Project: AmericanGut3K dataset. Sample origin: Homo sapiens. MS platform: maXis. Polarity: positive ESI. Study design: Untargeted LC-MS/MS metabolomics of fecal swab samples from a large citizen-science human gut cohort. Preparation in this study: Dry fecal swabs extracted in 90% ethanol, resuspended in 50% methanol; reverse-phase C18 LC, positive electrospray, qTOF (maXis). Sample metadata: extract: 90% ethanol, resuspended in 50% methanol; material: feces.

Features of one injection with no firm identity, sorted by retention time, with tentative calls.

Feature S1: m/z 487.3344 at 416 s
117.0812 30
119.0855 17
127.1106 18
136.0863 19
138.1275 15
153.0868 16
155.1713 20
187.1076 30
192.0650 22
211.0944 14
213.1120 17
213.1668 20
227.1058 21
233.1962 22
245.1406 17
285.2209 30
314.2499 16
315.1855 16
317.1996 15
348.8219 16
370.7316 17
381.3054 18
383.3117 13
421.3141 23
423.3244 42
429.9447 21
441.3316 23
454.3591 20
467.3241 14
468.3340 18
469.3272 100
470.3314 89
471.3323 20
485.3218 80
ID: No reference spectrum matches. No confident formula. Fragments with one fitting formula: 138.1275 C9H16N+, 136.0863 C7H10N3+, 119.0855 C9H11+.

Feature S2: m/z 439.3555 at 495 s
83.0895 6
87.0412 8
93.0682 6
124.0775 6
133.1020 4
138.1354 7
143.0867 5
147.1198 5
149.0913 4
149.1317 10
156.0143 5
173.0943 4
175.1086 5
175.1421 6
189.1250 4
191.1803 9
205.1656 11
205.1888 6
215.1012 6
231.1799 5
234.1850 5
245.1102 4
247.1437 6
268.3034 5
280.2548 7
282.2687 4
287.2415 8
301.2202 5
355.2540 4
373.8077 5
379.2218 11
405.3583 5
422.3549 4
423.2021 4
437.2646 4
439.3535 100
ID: Ion formula probably C30H47O2+. This scan alone may not settle the call.

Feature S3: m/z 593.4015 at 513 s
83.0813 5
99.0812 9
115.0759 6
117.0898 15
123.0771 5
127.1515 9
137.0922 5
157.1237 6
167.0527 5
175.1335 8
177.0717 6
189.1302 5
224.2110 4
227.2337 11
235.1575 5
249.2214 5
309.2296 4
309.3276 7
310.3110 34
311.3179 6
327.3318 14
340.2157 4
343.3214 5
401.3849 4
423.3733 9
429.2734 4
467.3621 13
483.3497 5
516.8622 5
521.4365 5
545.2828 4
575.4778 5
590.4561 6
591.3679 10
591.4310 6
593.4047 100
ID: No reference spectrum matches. No confident formula. Fragments with one fitting formula: 115.0759 C6H11O2+, 99.0812 C6H11O+.

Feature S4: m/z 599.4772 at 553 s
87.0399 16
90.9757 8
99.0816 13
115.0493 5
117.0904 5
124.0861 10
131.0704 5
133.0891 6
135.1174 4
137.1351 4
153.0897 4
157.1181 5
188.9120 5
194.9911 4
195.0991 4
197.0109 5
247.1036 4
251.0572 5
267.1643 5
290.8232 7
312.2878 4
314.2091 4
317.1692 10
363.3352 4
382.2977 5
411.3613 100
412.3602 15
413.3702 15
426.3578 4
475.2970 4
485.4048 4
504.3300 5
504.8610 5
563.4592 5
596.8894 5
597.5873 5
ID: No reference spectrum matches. No confident formula. Fragments with one fitting formula: 131.0704 C6H11O3+, 124.0861 C6H10N3+.
